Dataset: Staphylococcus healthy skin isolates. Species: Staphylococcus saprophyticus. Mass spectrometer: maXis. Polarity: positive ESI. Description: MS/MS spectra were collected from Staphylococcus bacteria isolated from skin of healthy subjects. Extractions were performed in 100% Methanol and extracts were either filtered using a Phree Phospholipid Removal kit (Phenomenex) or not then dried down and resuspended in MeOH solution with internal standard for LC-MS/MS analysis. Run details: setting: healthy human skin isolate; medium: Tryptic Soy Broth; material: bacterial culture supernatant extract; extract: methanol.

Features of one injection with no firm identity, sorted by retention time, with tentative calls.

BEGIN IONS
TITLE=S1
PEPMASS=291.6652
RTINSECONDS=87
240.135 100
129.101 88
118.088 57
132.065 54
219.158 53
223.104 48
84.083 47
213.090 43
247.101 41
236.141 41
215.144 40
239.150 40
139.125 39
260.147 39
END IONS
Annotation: Formula: undetermined. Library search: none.

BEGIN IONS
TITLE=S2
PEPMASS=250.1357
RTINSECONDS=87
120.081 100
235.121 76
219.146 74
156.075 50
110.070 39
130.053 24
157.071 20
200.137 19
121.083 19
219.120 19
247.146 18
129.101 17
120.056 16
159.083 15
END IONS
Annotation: Formula: undetermined. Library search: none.

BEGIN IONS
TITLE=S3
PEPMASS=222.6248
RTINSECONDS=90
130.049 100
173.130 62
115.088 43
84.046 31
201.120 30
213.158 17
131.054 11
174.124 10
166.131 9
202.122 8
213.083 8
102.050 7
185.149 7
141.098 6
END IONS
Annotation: Formula: undetermined. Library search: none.

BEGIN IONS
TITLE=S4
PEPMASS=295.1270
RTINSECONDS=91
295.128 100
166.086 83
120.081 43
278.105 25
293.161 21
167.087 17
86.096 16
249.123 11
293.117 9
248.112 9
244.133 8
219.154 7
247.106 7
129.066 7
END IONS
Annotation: [M+H]+ of C14H18N2O5; best candidate, uncertain: Glutamylphenylalanine, NC(CCC(=O)NC(Cc1ccccc1)C(=O)O)C(=O)O. Likely class: Carboxylic acids and derivatives. Confidence 0.58.
Fragment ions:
m/z 295.128 precursor
m/z 278.105 C14H16NO5+ loss of NH3
m/z 249.123 C13H17N2O3+ loss of CH2O2
m/z 247.106 C13H15N2O3+ loss of CH4O2
m/z 166.086 C9H12NO2+ loss of C5H7NO3
m/z 129.066 C5H9N2O2+ loss of C9H10O3
m/z 120.081 C8H10N+ loss of C6H9NO5
m/z 86.096 C5H12N+
Chance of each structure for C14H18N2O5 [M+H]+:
0.58 Glutamylphenylalanine, NC(CCC(=O)NC(Cc1ccccc1)C(=O)O)C(=O)O
0.42 none of these

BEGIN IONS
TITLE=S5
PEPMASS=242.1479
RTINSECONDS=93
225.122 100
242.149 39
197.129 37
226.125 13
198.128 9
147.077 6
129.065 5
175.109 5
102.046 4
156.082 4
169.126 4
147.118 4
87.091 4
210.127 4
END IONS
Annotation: [M+H]+ of C11H19N3O3; a weak lead is CC(C)CC1NC(=O)C(CCC(N)=O)NC1=O or something close to it. Likely class: Carboxylic acids and derivatives. Confidence 0.69.
Fragment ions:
m/z 242.149 precursor
m/z 225.122 C11H17N2O3+ loss of NH3
m/z 197.129 C10H17N2O2+ loss of CH3NO
m/z 175.109 C7H15N2O3+ loss of C4H5N
m/z 147.077 C5H11N2O3+ loss of C6H9N
m/z 129.065 C5H9N2O2+ loss of C6H11NO
Chance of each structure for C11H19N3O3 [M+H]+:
0.69 CC(C)CC1NC(=O)C(CCC(N)=O)NC1=O
0.31 none of these

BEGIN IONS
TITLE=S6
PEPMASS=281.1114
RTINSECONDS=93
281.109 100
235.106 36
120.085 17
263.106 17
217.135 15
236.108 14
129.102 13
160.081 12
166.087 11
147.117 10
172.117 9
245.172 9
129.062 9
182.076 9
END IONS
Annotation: Losses from the precursor: CH2O2 to 235.106. Formula: undetermined. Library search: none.

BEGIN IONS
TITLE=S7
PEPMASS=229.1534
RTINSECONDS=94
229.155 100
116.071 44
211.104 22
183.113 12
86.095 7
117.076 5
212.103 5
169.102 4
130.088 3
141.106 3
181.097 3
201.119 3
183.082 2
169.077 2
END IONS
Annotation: Ion formula probably C11H21N2O3+. Likely class: Carboxylic acids and derivatives. May be an in-source fragment. Confidence 0.69.
Fragment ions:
m/z 229.155 precursor
m/z 183.113 C9H15N2O2+ loss of C2H6O
m/z 181.097 C9H13N2O2+ loss of C2H8O
m/z 116.071 C5H10NO2+ loss of C6H11NO
m/z 86.095 C5H12N+ loss of C6H9NO3

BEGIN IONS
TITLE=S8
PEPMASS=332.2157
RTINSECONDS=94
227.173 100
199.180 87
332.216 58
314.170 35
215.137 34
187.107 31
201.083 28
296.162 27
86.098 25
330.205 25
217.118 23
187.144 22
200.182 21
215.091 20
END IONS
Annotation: Ion formula probably C15H30N3O5+. This ion alone may not settle the call. Confidence 0.51.
Fragment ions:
m/z 332.216 precursor
m/z 227.173 C12H23N2O2+ loss of C3H7NO3
m/z 217.118 C9H17N2O4+ loss of C6H13NO
m/z 215.137 C10H19N2O3+ loss of C5H11NO2
m/z 215.091 C10H15O5+ loss of C5H15N3
m/z 199.180 C11H23N2O+ loss of C4H7NO4
m/z 187.144 C9H19N2O2+ loss of C6H11NO3
m/z 187.107 C8H15N2O3+ loss of C7H15NO2

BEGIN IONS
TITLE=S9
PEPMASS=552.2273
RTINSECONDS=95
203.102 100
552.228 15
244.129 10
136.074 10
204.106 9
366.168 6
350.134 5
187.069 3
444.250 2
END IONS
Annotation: [M+H]+ of C24H33N5O10; a weak lead is CC(NC(=O)C(N)CC(=O)O)C(=O)NC(Cc1ccc(O)cc1)C(=O)N1CCCC1C(=O)NC(CO)C(=O)O or something close to it. Likely class: Polypeptides. Confidence 0.52.
Fragment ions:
m/z 552.228 precursor
m/z 244.129 C10H18N3O4+
m/z 203.102 C8H15N2O4+
m/z 136.074 C8H10NO+
Chance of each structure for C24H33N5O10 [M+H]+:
0.52 CC(NC(=O)C(N)CC(=O)O)C(=O)NC(Cc1ccc(O)cc1)C(=O)N1CCCC1C(=O)NC(CO)C(=O)O
0.48 none of these

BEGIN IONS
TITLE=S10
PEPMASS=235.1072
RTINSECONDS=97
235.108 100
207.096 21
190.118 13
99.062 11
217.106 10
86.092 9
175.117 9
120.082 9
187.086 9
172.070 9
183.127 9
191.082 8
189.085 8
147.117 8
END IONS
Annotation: Ion formula probably C12H15N2O3+. A better scan would help confirm this.

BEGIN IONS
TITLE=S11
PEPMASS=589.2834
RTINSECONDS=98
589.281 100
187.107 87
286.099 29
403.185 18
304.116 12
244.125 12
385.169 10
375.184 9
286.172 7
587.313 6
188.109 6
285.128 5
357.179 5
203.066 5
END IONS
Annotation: Ion formula probably C24H41N6O11+. Confidence 0.75.
Fragment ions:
m/z 589.281 precursor
m/z 286.172 C8H24N5O6+
m/z 244.125 C5H18N5O6+
m/z 187.107 C8H15N2O3+

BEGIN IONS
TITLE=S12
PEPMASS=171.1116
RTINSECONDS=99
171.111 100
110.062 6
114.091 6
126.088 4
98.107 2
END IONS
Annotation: Ion formula probably C8H15N2O2+.

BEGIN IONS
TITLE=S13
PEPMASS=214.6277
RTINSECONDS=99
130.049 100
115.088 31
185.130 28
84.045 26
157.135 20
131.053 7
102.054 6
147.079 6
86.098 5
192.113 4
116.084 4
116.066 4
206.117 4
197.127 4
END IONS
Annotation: Formula: undetermined. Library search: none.

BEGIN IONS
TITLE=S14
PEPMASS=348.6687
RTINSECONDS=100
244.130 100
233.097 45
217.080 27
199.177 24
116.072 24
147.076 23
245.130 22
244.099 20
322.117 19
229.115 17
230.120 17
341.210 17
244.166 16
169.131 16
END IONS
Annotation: Small ions: 116.072 C5H10NO2+. Formula: undetermined. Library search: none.

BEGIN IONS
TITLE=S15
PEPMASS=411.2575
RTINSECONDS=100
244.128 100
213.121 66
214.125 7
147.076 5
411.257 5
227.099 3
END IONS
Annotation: [M+H]+ of C20H34N4O5; probably CC(C)C(N)C(=O)NC(C(=O)N1CCCC1C(=O)N1CCCC1C(=O)O)C(C)C or a near isomer. Confidence 0.74.
Fragment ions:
m/z 411.257 precursor
m/z 244.128 C10H18N3O4+ loss of C10H17NO
m/z 147.076 C5H11N2O3+
Chance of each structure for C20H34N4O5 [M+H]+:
0.74 CC(C)C(N)C(=O)NC(C(=O)N1CCCC1C(=O)N1CCCC1C(=O)O)C(C)C
0.26 none of these

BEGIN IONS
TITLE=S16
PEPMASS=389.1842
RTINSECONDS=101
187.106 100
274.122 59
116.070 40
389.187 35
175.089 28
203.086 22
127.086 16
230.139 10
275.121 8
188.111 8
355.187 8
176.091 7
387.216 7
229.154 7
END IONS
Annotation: C16H29N4O5S+; most likely C16H28N4O5S as [M+H]+. No structure assigned. Likely class: Polypeptides. Confidence 0.78.
Fragment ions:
m/z 389.187 precursor
m/z 275.121 C15H19N2OS+ loss of CH10N2O4
m/z 274.122 C11H20N3O3S+ loss of C5H9NO2
m/z 230.139 C11H20NO4+ loss of C5H9N3OS
m/z 229.154 C11H21N2O3+ loss of C5H8N2O2S
m/z 187.106 C8H15N2O3+
m/z 175.089 C7H15N2OS+
m/z 127.086 C6H11N2O+
m/z 116.070 C5H10NO2+
Chance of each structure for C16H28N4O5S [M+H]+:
0.08 CSCCC(NC(=O)C(C)N)C(=O)NC(C)C(=O)N1CCCC1C(=O)O (in silico)
0.03 CSCCC(N)C(=O)NC(C)C(=O)NC(C)C(=O)N1CCCC1C(=O)O (in silico)
0.89 none of these

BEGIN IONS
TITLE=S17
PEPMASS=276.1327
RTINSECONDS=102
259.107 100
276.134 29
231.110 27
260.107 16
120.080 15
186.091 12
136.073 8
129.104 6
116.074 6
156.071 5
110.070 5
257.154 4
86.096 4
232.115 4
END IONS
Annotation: [M+H]+ of C14H17N3O3; a weak lead is Cyclo(S-Phe-S-Gln), NC(=O)CCC1NC(=O)C(Cc2ccccc2)NC1=O or something close to it. Likely class: Carboxylic acids and derivatives. Confidence 0.62.
Fragment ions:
m/z 276.134 precursor
m/z 259.107 C14H15N2O3+ loss of NH3
m/z 231.110 C13H15N2O2+ loss of CH3NO
m/z 186.091 C12H12NO+ loss of C2H6N2O2
m/z 136.073 C3H10N3O3+ loss of C11H8
m/z 120.080 C8H10N+ loss of C6H8N2O3
m/z 110.070 C5H8N3+ loss of C9H10O3
Chance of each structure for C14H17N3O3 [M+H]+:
0.62 Cyclo(S-Phe-S-Gln), NC(=O)CCC1NC(=O)C(Cc2ccccc2)NC1=O
0.38 none of these

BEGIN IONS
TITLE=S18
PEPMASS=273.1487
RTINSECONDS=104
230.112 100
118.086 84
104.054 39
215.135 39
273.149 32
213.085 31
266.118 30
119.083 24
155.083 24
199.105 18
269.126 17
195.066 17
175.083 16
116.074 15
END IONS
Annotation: Formula: undetermined. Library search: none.

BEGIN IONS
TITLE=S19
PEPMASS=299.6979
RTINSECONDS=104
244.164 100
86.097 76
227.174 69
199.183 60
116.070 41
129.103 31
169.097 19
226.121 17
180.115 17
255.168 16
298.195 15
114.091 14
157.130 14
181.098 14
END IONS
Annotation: Small ions: 86.097 C5H12N+. Formula: undetermined. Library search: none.

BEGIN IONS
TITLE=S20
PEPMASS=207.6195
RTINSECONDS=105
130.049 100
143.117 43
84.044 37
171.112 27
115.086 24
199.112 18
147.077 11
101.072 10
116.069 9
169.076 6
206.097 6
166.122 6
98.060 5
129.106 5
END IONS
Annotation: Formula: undetermined. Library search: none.

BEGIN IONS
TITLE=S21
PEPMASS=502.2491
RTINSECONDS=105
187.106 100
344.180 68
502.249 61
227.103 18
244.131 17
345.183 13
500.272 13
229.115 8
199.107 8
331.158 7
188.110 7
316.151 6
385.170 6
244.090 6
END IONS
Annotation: Formula: undetermined. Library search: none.

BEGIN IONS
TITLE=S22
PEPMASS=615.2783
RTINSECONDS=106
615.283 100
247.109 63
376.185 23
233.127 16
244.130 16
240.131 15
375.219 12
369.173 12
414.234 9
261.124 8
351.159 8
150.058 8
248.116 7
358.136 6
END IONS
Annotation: C26H43N6O9S+; most likely C26H42N6O9S as [M+H]+. No structure assigned. A better scan would help confirm this. Confidence 0.83.
Fragment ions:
m/z 615.283 precursor
m/z 244.130 C10H18N3O4+
m/z 240.131 C6H18N5O5+
m/z 233.127 C13H17N2O2+
m/z 150.058 C5H12NO2S+
Chance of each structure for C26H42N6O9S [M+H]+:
0.13 CSCCC(NC(=O)C1CCCN1C(=O)C(CCC(=O)O)NC(=O)C(CCCCN)NC(=O)C1CCC(=O)N1)C(=O)O (in silico)
0.87 none of these

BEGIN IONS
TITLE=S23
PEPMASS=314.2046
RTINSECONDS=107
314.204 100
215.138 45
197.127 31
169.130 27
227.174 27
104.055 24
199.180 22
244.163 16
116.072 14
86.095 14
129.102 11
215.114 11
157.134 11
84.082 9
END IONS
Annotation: C15H28N3O4+; most likely C15H27N3O4 as [M+H]+. No structure assigned. A better scan would help confirm this. Confidence 0.84.
Fragment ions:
m/z 314.204 precursor
m/z 244.163 C11H22N3O3+ loss of C4H6O
m/z 227.174 C12H23N2O2+ loss of C3H5NO2
m/z 215.138 C10H19N2O3+ loss of C5H9NO
m/z 199.180 C11H23N2O+ loss of C4H5NO3
m/z 197.127 C10H17N2O2+ loss of C5H11NO2
m/z 157.134 C8H17N2O+ loss of C7H11NO3
m/z 129.102 C6H13N2O+ loss of C9H15NO3
m/z 116.072 C5H10NO2+ loss of C10H18N2O2
m/z 86.095 C5H12N+
m/z 84.082 C5H10N+
Chance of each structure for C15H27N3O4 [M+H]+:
0.42 Pro-Val-Val, CC(C)C(NC(=O)C(NC(=O)C1CCCN1)C(C)C)C(=O)O
0.04 Val-Pro-Val, CC(C)C(N)C(=O)N1CCCC1C(=O)NC(C(=O)O)C(C)C
0.54 none of these

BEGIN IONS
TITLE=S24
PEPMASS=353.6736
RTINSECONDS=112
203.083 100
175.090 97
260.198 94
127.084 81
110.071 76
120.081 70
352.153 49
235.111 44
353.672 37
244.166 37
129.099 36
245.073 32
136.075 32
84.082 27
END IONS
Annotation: Small ions: 84.082 C5H10N+. Formula: undetermined. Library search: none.

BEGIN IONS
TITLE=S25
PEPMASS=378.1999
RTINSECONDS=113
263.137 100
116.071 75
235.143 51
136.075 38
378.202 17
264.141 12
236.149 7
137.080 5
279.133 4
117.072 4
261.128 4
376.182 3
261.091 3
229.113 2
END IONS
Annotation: [M+H]+ of C19H27N3O5; a weak lead is Val-Tyr-Pro, CC(C)C(N)C(=O)NC(Cc1ccc(O)cc1)C(=O)N1CCCC1C(=O)O or something close to it. Likely class: Carboxylic acids and derivatives. Confidence 0.50.
Fragment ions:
m/z 378.202 precursor
m/z 279.133 C14H19N2O4+ loss of C5H9NO
m/z 263.137 C14H19N2O3+ loss of C5H9NO2
m/z 235.143 C13H19N2O2+ loss of C6H9NO3
m/z 136.075 C8H10NO+
m/z 116.071 C5H10NO2+
Chance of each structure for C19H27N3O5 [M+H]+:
0.13 Val-Tyr-Pro, CC(C)C(N)C(=O)NC(Cc1ccc(O)cc1)C(=O)N1CCCC1C(=O)O
0.04 Tyr-Val-Pro, CC(C)C(NC(=O)C(N)Cc1ccc(O)cc1)C(=O)N1CCCC1C(=O)O
0.83 none of these

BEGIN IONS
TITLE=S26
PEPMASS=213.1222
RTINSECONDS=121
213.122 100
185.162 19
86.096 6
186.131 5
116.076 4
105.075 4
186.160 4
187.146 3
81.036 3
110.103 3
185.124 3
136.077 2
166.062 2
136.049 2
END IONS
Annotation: Small ions: 86.096 C5H12N+. Formula: undetermined. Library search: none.

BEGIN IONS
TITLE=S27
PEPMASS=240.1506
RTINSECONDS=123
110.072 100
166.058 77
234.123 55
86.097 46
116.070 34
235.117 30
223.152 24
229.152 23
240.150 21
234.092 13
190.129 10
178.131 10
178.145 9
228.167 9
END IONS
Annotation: Small ions: 86.097 C5H12N+. Formula: undetermined. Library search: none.

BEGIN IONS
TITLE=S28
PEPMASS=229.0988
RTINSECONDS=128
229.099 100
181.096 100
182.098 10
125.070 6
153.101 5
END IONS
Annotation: [M+H]+ of C10H16N2O2S; a weak lead is cyclo(methionylpropyl), CSCCC1NC(=O)C2CCCN2C1=O or something close to it. Confidence 0.59.
Fragment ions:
m/z 229.099 precursor
m/z 181.096 C9H13N2O2+ loss of CH4S
m/z 153.101 C8H13N2O+ loss of C2H4OS
m/z 125.070 C6H9N2O+ loss of C4H8OS
Chance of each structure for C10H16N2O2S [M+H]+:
0.59 cyclo(methionylpropyl), CSCCC1NC(=O)C2CCCN2C1=O
0.41 none of these

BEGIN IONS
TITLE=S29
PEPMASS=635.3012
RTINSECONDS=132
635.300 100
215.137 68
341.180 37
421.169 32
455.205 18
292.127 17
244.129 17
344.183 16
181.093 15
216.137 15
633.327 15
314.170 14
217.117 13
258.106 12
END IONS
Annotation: C29H43N6O10+; most likely C29H42N6O10 as [M+H]+. No structure assigned. Likely class: Carboxylic acids and derivatives. A better scan would help confirm this. Confidence 0.87.
Fragment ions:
m/z 635.300 precursor
m/z 244.129 C10H18N3O4+
m/z 216.137 C14H18NO+
m/z 181.093 C4H13N4O4+
Chance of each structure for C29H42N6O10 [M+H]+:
0.17 CC(C)C(NC(=O)C1CCCN1C(=O)C(CCC(=O)O)NC(=O)C(CCC(N)=O)NC(=O)C(N)Cc1ccc(O)cc1)C(=O)O (in silico)
0.83 none of these
